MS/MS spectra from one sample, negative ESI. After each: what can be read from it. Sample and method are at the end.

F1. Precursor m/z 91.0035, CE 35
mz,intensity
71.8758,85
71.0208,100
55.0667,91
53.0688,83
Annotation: Likely inorganic or metal-containing ion. A better scan would help confirm this. (p = 0.78). RT 9.5 min.

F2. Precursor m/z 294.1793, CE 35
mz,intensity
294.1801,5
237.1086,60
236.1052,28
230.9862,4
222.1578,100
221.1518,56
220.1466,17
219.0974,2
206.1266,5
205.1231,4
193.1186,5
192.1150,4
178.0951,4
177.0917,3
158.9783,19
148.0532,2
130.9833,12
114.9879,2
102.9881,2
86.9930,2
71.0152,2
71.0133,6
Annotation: The ion is C17H25O4-. The selected precursor is its M+1 isotope peak. RT 9.6 min.

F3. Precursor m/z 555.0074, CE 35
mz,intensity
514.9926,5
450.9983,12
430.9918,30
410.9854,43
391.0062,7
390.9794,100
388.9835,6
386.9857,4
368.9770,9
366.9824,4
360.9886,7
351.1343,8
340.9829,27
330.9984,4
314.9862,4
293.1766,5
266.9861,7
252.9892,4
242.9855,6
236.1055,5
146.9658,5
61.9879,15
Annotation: Likely inorganic or metal-containing ion. (p = 0.80). RT 9.6 min.

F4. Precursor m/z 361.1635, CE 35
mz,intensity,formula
361.1627,7,C18H26NaO6- (precursor)
340.9837,12,
320.9767,13,
300.9906,4,
293.1758,46,C17H25O4- loss of CHNaO2
280.9843,4,
254.9862,33,
237.1082,4,
236.1053,95,C13H16O4-•
225.0075,4,
222.1577,6,
221.1545,100,C14H21O2-
220.1466,32,C14H20O2-•
204.9893,8,
193.1596,16,C13H21O-
192.1150,12,C12H16O2-•
157.0114,5,C4H6NaO5-
136.0887,6,
130.9922,4,
112.9851,6,C2H2NaO4-
89.0239,8,C3H5O3-
71.0134,9,C3H3O2-
Annotation: Tentatively CC(C)(C)C1=CC(O)(CCC(=O)O)C=C(C(C)(C)C)C1=O (C17H26O4, [M-H+HCOONa]-). Another ion of the same compound would help confirm this. (p = 0.64). RT 9.6 min.

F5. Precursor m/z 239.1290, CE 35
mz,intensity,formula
195.1387,78,C12H19O2- loss of CO2
167.1441,8,C11H19O- loss of C2O3
154.0631,26,C8H10O3-•
139.0396,17,C7H7O3-
102.9565,100,
86.9865,7,
83.9066,8,
Annotation: The ion is C13H19O4-. (p = 0.96). RT 9.6 min.
Possible structures for C13H20O4 [M-H]- (probability): CC(C)CC(=O)C1=C(O)C(CC(C)C)OC1=O, p=0.10 | something else, p=0.90

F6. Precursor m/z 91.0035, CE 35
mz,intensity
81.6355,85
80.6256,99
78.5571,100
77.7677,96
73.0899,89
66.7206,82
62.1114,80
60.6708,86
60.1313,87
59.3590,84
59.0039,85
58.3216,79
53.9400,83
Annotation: Likely inorganic or metal-containing ion. A better scan would help confirm this. (p = 0.78). RT 9.6 min.

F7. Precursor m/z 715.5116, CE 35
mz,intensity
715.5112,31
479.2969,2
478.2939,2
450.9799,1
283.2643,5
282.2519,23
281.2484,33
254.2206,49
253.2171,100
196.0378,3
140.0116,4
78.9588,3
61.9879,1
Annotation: [M-H]- of PE 34:2, C39H74NO8P. The selected precursor is its M+1 isotope peak. (p = 0.91). RT 9.6 min.

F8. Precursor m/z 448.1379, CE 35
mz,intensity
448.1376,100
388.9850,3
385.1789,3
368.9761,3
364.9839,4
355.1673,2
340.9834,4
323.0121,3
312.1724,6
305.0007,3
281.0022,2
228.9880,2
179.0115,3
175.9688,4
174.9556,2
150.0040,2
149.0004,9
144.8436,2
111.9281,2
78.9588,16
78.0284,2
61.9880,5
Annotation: Ranked ion formulas (unconfirmed): C18H27NO10P- (score 0.30, explains 38%). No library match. RT 9.6 min.

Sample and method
Organism: Vibrio cholerae
MS platform: Thermo Fusion Orbitrap
Study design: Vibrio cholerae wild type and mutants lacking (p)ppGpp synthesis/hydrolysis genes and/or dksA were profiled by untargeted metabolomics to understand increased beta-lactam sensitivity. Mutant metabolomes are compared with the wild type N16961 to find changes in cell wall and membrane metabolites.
Sample: method: rp neg; strain: N16961 background; material: bacterial cells; sample source: Bacterial origin; factor: mutanat
Title: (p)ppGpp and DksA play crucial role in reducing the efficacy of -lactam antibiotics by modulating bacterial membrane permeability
